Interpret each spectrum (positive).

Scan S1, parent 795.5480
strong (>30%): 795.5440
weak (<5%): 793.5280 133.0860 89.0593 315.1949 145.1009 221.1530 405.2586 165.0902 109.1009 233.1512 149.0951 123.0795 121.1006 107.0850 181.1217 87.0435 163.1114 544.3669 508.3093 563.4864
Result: Low-mass fragments fit 163.1114 C11H15O+, 145.1009 C11H13+, 121.1006 C9H13+, 109.1009 C8H13+, 107.0850 C8H11+, 89.0593 C4H9O2+, 87.0435 C4H7O2+. Elutes at 529 s.

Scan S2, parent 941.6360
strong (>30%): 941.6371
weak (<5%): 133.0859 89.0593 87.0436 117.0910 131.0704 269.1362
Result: Low-mass fragments fit 131.0704 C6H11O3+, 117.0910 C6H13O2+, 89.0593 C4H9O2+, 87.0436 C4H7O2+. Elutes at 540 s.

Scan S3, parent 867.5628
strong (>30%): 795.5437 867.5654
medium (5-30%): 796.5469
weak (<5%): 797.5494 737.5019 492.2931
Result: Best ion formula, uncertain: C44H83O16+. Another ion of the same compound would help confirm this. Estimated probability 0.58. Elutes at 541 s.
Assigned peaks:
m/z 867.5654 precursor
m/z 795.5437 C41H79O14+ (C3H4O2 lost)

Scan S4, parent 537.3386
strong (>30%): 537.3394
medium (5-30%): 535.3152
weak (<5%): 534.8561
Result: The ion is C28H50NaO8+. This scan alone may not settle the call. Elutes at 544 s.

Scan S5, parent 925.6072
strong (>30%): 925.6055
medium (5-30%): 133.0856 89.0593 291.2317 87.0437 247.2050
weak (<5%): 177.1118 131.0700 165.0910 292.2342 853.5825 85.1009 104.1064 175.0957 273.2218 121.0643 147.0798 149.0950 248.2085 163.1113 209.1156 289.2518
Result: Tentatively CCCCCCCCCc1ccc(OCCOCCOCCOCCOCCOCCOCCOCCOCCOCCOCCOCCOCCOCCOCCOCCO)cc1 (C47H88O17, [M+H]+). Estimated probability 0.57. Elutes at 549 s.
Ranked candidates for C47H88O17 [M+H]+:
CCCCCCCCCc1ccc(OCCOCCOCCOCCOCCOCCOCCOCCOCCOCCOCCOCCOCCOCCOCCOCCO)cc1 0.57
not listed 0.43
Assigned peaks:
m/z 925.6055 precursor
m/z 853.5825 C44H85O15+ (C3H4O2 lost)
m/z 291.2317 C19H31O2+
m/z 289.2518 C20H33O+
m/z 273.2218 C19H29O+
m/z 247.2050 C17H27O+
m/z 177.1118 C8H17O4+
m/z 175.0957 C8H15O4+
m/z 165.0910 C10H13O2+
m/z 163.1113 C11H15O+
m/z 149.0950 C10H13O+
m/z 147.0798 C10H11O+
m/z 131.0700 C6H11O3+
m/z 121.0643 C8H9O+
m/z 89.0593 C4H9O2+
m/z 87.0437 C4H7O2+
m/z 85.1009 C6H13+

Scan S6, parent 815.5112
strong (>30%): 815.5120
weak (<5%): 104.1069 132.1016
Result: The ion is C41H76NaO14+. Another ion of the same compound would help confirm this. Elutes at 551 s.

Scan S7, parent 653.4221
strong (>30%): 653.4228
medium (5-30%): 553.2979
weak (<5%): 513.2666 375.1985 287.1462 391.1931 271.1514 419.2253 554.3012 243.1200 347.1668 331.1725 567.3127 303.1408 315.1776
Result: Best ion formula, uncertain: C34H62NaO10+. Another ion of the same compound would help confirm this. Estimated probability 0.62. Elutes at 559 s.
Assigned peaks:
m/z 653.4228 precursor
m/z 567.3127 C28H48NaO10+ (C6H14 lost)
m/z 553.2979 C27H46NaO10+ (C7H16 lost)
m/z 513.2666 C24H42NaO10+ (C10H20 lost)
m/z 391.1931 C16H32NaO9+
m/z 375.1985 C16H32NaO8+
m/z 347.1668 C14H28NaO8+
m/z 331.1725 C14H28NaO7+
m/z 315.1776 C14H28NaO6+
m/z 303.1408 C12H24NaO7+
m/z 287.1462 C12H24NaO6+
m/z 271.1514 C12H24NaO5+
m/z 243.1200 C10H20NaO5+

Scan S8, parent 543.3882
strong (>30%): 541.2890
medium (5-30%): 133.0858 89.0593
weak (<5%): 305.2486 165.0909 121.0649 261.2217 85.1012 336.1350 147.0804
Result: The ion is C30H55O8+. This scan alone may not settle the call. Elutes at 563 s.

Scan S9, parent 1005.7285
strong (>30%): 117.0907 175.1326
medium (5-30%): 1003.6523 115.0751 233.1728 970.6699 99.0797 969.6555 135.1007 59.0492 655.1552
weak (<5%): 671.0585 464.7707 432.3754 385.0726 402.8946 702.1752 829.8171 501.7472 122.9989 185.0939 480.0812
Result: Likely CC(O)COC(C)COC(C)COC(C)COC(C)COC(C)COC(C)COC(C)COC(C)COC(C)COC(C)COC(C)COC(C)COC(C)COC(C)COC(C)COC(C)CO (C51H104O18, [M+H]+). Estimated probability 0.71. Elutes at 567 s.
Ranked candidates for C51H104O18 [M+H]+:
CC(O)COC(C)COC(C)COC(C)COC(C)COC(C)COC(C)COC(C)COC(C)COC(C)COC(C)COC(C)COC(C)COC(C)COC(C)COC(C)COC(C)CO 0.71
not listed 0.29
Assigned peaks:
m/z 175.1326 C9H19O3+
m/z 135.1007 C6H15O3+
m/z 117.0907 C6H13O2+
m/z 115.0751 C6H11O2+
m/z 99.0797 C6H11O+
m/z 59.0492 C3H7O+

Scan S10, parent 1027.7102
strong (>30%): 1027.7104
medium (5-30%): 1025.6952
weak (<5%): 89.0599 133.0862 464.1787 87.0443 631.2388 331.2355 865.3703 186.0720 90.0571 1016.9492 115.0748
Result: Best ion formula, uncertain: C51H104NaO18+. Another ion of the same compound would help confirm this. Elutes at 572 s.

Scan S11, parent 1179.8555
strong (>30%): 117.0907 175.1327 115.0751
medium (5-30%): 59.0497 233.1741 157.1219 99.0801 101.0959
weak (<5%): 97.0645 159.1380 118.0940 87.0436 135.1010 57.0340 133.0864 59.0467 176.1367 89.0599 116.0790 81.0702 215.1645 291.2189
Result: Tentatively CC(O)COC(C)COC(C)COC(C)COC(C)COC(C)COC(C)COC(C)COC(C)COC(C)COC(C)COC(C)COC(C)COC(C)COC(C)COC(C)COC(C)COC(C)COC(C)COC(C)CO or a related isomer (C60H122O21, [M+H]+). Class: Organooxygen compounds. Estimated probability 0.51. Elutes at 594 s.
Ranked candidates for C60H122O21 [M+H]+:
CC(O)COC(C)COC(C)COC(C)COC(C)COC(C)COC(C)COC(C)COC(C)COC(C)COC(C)COC(C)COC(C)COC(C)COC(C)COC(C)COC(C)COC(C)COC(C)COC(C)CO 0.36
not listed 0.64
Assigned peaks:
m/z 233.1741 C12H25O4+
m/z 175.1327 C9H19O3+
m/z 159.1380 C9H19O2+
m/z 157.1219 C9H17O2+
m/z 117.0907 C6H13O2+
m/z 115.0751 C6H11O2+
m/z 101.0959 C6H13O+
m/z 99.0801 C6H11O+
m/z 97.0645 C6H9O+
m/z 59.0497 C3H7O+

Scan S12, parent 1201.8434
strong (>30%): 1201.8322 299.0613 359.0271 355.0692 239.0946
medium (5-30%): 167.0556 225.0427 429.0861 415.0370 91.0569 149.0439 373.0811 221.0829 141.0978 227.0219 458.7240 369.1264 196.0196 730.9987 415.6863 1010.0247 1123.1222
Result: Best ion formula, uncertain: C60H122NaO21+. Another ion of the same compound would help confirm this. Elutes at 598 s.

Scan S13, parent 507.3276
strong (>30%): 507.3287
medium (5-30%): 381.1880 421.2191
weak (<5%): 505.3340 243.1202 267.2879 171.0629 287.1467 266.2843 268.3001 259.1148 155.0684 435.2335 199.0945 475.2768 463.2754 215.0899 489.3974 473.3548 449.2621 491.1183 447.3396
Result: Ion C27H48NaO7+, likely [M+Na]+ of C27H48O7; structure open. Estimated probability 0.81. Elutes at 601 s.
Ranked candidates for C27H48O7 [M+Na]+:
CCCCCCC(C)(C)c1ccc(OCCOCCOCCOCCOCCOCCO)cc1 0.19
CCC(C)(CC(C)(C)C)c1ccc(OCCOCCOCCOCCOCCOCCO)cc1 (in silico) 0.04
CCCCCC(C)(CC)c1ccc(OCCOCCOCCOCCOCCOCCO)cc1 0.03
CCC(C)(C)CC(C)(C)c1ccc(OCCOCCOCCOCCOCCOCCO)cc1 (in silico) 0.03
not listed 0.71
Assigned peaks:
m/z 507.3287 precursor
m/z 435.2335 C22H36NaO7+ (C5H12 lost)
m/z 421.2191 C21H34NaO7+ (C6H14 lost)
m/z 381.1880 C18H30NaO7+ (C9H18 lost)
m/z 287.1467 C12H24NaO6+
m/z 259.1148 C10H20NaO6+
m/z 243.1202 C10H20NaO5+
m/z 199.0945 C8H16NaO4+
m/z 171.0629 C6H12NaO4+
m/z 155.0684 C6H12NaO3+

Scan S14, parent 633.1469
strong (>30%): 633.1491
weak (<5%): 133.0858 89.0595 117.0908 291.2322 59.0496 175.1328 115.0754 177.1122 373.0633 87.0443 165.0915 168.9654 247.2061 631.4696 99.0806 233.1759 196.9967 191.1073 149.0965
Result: Low-mass fragments fit 165.0915 C10H13O2+, 149.0965 C10H13O+, 117.0908 C6H13O2+, 115.0754 C6H11O2+, 99.0806 C6H11O+, 89.0595 C4H9O2+, 87.0443 C4H7O2+, 59.0496 C3H7O+. Elutes at 603 s.

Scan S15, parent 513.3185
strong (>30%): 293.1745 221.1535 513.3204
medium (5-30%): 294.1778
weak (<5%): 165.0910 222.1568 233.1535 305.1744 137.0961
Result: Formula candidates: C26H45N2O8+ (score 0.12, explains 100%). Elutes at 605 s.

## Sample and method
Organism or sample type: Ostreopsis
Mass spectrometer: LTQ Orbitrap Elite
Study design: Non-targeted LC-MS/MS of the exometabolome of an Ostreopsis dinoflagellate culture. Supernatant was extracted on PPL cartridges at pH 2 and pH 8 and compared with blanks and a palytoxin standard.
Material: culture supernatant
Extract: PPL solid phase extraction at pH 8
Method: HCD 25 fragmentation
Study: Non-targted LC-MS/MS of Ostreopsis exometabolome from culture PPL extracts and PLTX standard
